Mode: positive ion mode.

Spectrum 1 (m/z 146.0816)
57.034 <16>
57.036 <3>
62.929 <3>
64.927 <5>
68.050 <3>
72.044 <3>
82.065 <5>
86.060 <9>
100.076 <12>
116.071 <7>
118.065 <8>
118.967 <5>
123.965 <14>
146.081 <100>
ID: Ion C6H12NO3+, likely [M+H]+ of C6H11NO3; structure open. RT = 3.5 min.
Assigned peaks: m/z 146.081 precursor | m/z 116.071 C5H10NO2+ (CH2O lost) | m/z 100.076 C5H10NO+ (CH2O2 lost) | m/z 86.060 C4H8NO+ (C2H4O2 lost) | m/z 82.065 C5H8N+ (CH2O2 + H2O lost) | m/z 72.044 C3H6NO+ (C3H6O2 lost) | m/z 68.050 C4H6N+ (C2H6O3 lost) | m/z 57.034 C3H5O+ (C3H7NO2 lost)

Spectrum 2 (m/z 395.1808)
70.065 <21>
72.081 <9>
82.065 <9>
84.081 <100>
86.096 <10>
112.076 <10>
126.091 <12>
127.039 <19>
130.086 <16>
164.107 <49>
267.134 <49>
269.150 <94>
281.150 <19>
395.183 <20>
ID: By mass alone: 164.107 C10H14NO+, 130.086 C6H12NO2+, 127.039 C6H7O3+, 112.076 C6H10NO+, 86.096 C5H12N+, 84.081 C5H10N+, 82.065 C5H8N+, 72.081 C4H10N+, 70.065 C4H8N+. Formula candidates: C19H27N2O7+ 0.19. RT = 3.5 min

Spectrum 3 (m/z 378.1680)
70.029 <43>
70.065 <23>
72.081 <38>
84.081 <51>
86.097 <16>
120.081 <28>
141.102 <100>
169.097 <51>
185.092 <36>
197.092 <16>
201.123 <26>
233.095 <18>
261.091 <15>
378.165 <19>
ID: Tentative composition C18H24N3O6+. A better scan would help confirm this. RT = 3.5 min.
Structure candidates for C18H23N3O6 [M+H]+, most likely first: Asp-Phe-Pro, NC(CC(=O)O)C(=O)NC(Cc1ccccc1)C(=O)N1CCCC1C(=O)O, p=0.23 | not listed, p=0.77
Assigned peaks: m/z 378.165 precursor | m/z 233.095 C15H11N3+• | m/z 201.123 C9H17N2O3+ | m/z 197.092 C9H13N2O3+ | m/z 185.092 C8H13N2O3+ | m/z 169.097 C8H13N2O2+ | m/z 141.102 C7H13N2O+ | m/z 120.081 C8H10N+ | m/z 86.097 C5H12N+ | m/z 84.081 C5H10N+ | m/z 72.081 C4H10N+ | m/z 70.065 C4H8N+ | m/z 70.029 C3H4NO+

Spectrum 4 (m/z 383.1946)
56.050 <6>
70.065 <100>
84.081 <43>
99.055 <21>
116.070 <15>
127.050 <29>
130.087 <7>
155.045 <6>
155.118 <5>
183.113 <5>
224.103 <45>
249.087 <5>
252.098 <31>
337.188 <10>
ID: Tentative composition C17H27N4O6+. This ion alone may not settle the call. RT = 3.5 min.
Assigned peaks: m/z 337.188 C16H25N4O4+ (CH2O2 lost) | m/z 252.098 C11H14N3O4+ | m/z 249.087 C12H13N2O4+ | m/z 224.103 C10H14N3O3+ | m/z 183.113 C9H15N2O2+ | m/z 155.118 C8H15N2O+ | m/z 155.045 C6H7N2O3+ | m/z 130.087 C6H12NO2+ | m/z 127.050 C5H7N2O2+ | m/z 116.070 C5H10NO2+ | m/z 99.055 C4H7N2O+ | m/z 84.081 C5H10N+ | m/z 70.065 C4H8N+ | m/z 56.050 C3H6N+

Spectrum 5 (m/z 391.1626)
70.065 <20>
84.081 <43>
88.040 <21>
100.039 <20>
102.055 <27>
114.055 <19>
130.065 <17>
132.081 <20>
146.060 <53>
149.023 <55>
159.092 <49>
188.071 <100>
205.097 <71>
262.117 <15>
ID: By mass alone: 159.092 C10H11N2+, 132.081 C9H10N+, 130.065 C9H8N+, 114.055 C5H8NO2+, 102.055 C4H8NO2+, 100.039 C4H6NO2+, 88.040 C3H6NO2+, 84.081 C5H10N+, 70.065 C4H8N+. RT = 3.6 min

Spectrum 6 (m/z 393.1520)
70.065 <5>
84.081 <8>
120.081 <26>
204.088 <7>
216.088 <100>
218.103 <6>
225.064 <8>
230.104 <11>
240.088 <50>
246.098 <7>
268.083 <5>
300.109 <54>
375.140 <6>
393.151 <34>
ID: [M+H]+ of C16H20N6O6; best candidate, uncertain: COC(=O)NC(C(=O)OC)C(O)Cc1c(C)nc2n(C)c3nc[nH]c3c(=O)n12. Likely class: Carboxylic acids and derivatives. RT = 3.6 min.
Structure candidates for C16H20N6O6 [M+H]+, most likely first: COC(=O)NC(C(=O)OC)C(O)Cc1c(C)nc2n(C)c3nc[nH]c3c(=O)n12, p=0.67 | not listed, p=0.33
Assigned peaks: m/z 393.151 precursor | m/z 375.140 C16H19N6O5+ (H2O lost) | m/z 300.109 C14H14N5O3+ (C2H7NO3 lost) | m/z 268.083 C13H10N5O2+ | m/z 240.088 C12H10N5O+ | m/z 230.104 C11H12N5O+ | m/z 218.103 C10H12N5O+ | m/z 216.088 C10H10N5O+ | m/z 204.088 C9H10N5O+ | m/z 120.081 C8H10N+ | m/z 84.081 C5H10N+ | m/z 70.065 C4H8N+

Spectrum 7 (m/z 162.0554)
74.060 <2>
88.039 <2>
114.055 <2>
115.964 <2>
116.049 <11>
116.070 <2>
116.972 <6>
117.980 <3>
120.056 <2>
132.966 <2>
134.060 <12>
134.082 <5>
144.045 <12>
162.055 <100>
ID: Ion C9H8NO2+, likely [M+H]+ of C9H7NO2; structure open. A better scan would help confirm this. RT = 3.6 min.
Structure candidates for C9H7NO2 [M+H]+, most likely first: 2,8-Quinolinediol, O=c1ccc2cccc(O)c2[nH]1, p=0.31 | 3-hydroxy-3H-quinolin-2-one, O=C1N=c2ccccc2=CC1O, p=0.10 | 3-hydroxy-1H-quinolin-2-one, O=c1[nH]c2ccccc2cc1O, p=0.06 | not listed, p=0.53
Assigned peaks: m/z 162.055 precursor | m/z 144.045 C9H6NO+ (H2O lost) | m/z 134.060 C8H8NO+ (CO lost) | m/z 116.049 C8H6N+ (CH2O2 lost)

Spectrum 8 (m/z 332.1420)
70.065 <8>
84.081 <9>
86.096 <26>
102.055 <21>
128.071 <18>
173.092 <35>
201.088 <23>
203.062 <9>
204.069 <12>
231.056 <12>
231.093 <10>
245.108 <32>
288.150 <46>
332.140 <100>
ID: Ion C17H19FN3O3+, likely [M+H]+ of C17H18FN3O3; structure open. RT = 3.7 min.
Assigned peaks: m/z 332.140 precursor | m/z 288.150 C16H19FN3O+ (CO2 lost) | m/z 231.093 C13H12FN2O+ | m/z 231.056 C12H8FN2O2+ | m/z 203.062 C11H8FN2O+ | m/z 173.092 C7H13N2O3+ | m/z 128.071 C6H10NO2+ | m/z 102.055 C4H8NO2+ | m/z 86.096 C5H12N+ | m/z 84.081 C5H10N+ | m/z 70.065 C4H8N+

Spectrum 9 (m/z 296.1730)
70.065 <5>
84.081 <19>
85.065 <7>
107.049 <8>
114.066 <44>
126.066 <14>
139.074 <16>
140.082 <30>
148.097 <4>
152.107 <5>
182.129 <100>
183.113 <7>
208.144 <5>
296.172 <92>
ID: By mass alone: 152.107 C9H14NO+, 140.082 C6H10N3O+, 126.066 C5H8N3O+, 114.066 C4H8N3O+, 107.049 C7H7O+, 85.065 C5H9O+, 84.081 C5H10N+. Formula candidates: C13H22N5O3+ 0.08. RT = 3.7 min

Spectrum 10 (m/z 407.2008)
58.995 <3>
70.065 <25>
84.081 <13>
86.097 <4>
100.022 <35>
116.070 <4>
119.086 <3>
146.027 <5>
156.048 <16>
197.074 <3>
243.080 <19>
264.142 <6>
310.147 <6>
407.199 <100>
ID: Formula candidates: C21H31N2O4S+ 0.63. Top candidate: [M+H]+ of C21H30N2O4S. Assuming C21H31N2O4S+: fragments: 310.147 C16H24NO3S+, 264.142 C15H22NOS+, 243.080 C10H15N2O3S+, 197.074 C9H13N2OS+, 156.048 C7H10NOS+, 146.027 C5H8NO2S+, 119.086 C9H11+, 116.070 C5H10NO2+, 100.022 C4H6NS+, 86.097 C5H12N+, 84.081 C5H10N+, 70.065 C4H8N+, 58.995 C2H3S+. RT = 3.7 min

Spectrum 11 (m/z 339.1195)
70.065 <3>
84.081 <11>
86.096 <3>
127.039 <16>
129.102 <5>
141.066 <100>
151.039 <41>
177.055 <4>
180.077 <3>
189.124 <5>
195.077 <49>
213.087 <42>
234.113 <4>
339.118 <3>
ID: Formula candidates: C15H19N2O7+ 0.86. Top candidate: [M+H]+ of C15H18N2O7. Assuming C15H19N2O7+: fragments: 234.113 C13H16NO3+, 213.087 C9H13N2O4+, 195.077 C9H11N2O3+, 151.039 C8H7O3+, 141.066 C6H9N2O2+, 129.102 C6H13N2O+, 127.039 C6H7O3+, 84.081 C5H10N+. RT = 3.7 min

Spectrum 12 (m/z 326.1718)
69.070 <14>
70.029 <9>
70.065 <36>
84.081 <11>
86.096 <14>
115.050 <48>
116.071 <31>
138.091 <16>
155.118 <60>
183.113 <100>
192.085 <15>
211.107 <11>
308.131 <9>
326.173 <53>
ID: Tentative composition C15H24N3O5+. A better scan would help confirm this. RT = 3.7 min.
Assigned peaks: m/z 326.173 precursor | m/z 211.107 C10H15N2O3+ | m/z 183.113 C9H15N2O2+ | m/z 155.118 C8H15N2O+ | m/z 138.091 C8H12NO+ | m/z 116.071 C5H10NO2+ | m/z 115.050 C4H7N2O2+ | m/z 86.096 C5H12N+ | m/z 84.081 C5H10N+ | m/z 70.065 C4H8N+ | m/z 70.029 C3H4NO+ | m/z 69.070 C5H9+

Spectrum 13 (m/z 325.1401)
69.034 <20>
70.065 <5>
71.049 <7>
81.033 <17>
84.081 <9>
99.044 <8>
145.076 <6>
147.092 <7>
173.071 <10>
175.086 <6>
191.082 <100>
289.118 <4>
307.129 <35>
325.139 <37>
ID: [M+H]+ of C15H20N2O6, probably Quinoxalinedione + 2Methyl +, Cc1cc2[nH]c(=O)c(=O)n(CC(O)C(O)C(O)CO)c2cc1C. Likely class: Diazanaphthalenes. RT = 3.7 min.
Structure candidates for C15H20N2O6 [M+H]+, most likely first: Quinoxalinedione + 2Methyl +, Cc1cc2[nH]c(=O)c(=O)n(CC(O)C(O)C(O)CO)c2cc1C, p=0.83 | not listed, p=0.17
Assigned peaks: m/z 325.139 precursor | m/z 307.129 C15H19N2O5+ (H2O lost) | m/z 191.082 C10H11N2O2+ | m/z 175.086 C10H11N2O+ | m/z 173.071 C10H9N2O+ | m/z 147.092 C9H11N2+ | m/z 145.076 C9H9N2+ | m/z 99.044 C5H7O2+ | m/z 84.081 C5H10N+ | m/z 81.033 C5H5O+ | m/z 71.049 C4H7O+ | m/z 70.065 C4H8N+ | m/z 69.034 C4H5O+

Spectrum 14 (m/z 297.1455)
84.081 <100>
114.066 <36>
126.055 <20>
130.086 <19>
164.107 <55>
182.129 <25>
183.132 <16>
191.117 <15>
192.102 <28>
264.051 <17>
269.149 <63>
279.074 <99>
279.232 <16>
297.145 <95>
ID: Tentative composition C14H21N2O5+. RT = 3.7 min.
Assigned peaks: m/z 297.145 precursor | m/z 269.149 C13H21N2O4+ (CO lost) | m/z 192.102 C11H14NO2+ | m/z 191.117 C11H15N2O+ | m/z 164.107 C10H14NO+ | m/z 130.086 C6H12NO2+ | m/z 126.055 C6H8NO2+ | m/z 84.081 C5H10N+

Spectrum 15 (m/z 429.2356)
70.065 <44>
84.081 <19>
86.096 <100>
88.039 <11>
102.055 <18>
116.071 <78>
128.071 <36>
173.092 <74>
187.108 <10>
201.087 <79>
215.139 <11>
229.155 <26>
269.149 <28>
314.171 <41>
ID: Ion C19H33N4O7+, likely [M+H]+ of C19H32N4O7; structure open. RT = 3.7 min.
Assigned peaks: m/z 314.171 C14H24N3O5+ | m/z 269.149 C13H21N2O4+ | m/z 229.155 C11H21N2O3+ | m/z 215.139 C10H19N2O3+ | m/z 201.087 C8H13N2O4+ | m/z 187.108 C8H15N2O3+ | m/z 173.092 C7H13N2O3+ | m/z 128.071 C6H10NO2+ | m/z 116.071 C5H10NO2+ | m/z 102.055 C4H8NO2+ | m/z 88.039 C3H6NO2+ | m/z 86.096 C5H12N+ | m/z 84.081 C5H10N+ | m/z 70.065 C4H8N+

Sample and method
Organism or sample type: Mus musculus
MS platform: Q Exactive
Strain: C57BL/6J
Material: feces
Method: Q Exactive
Study: Hyperglycemic Gut Antibiotic Resilience
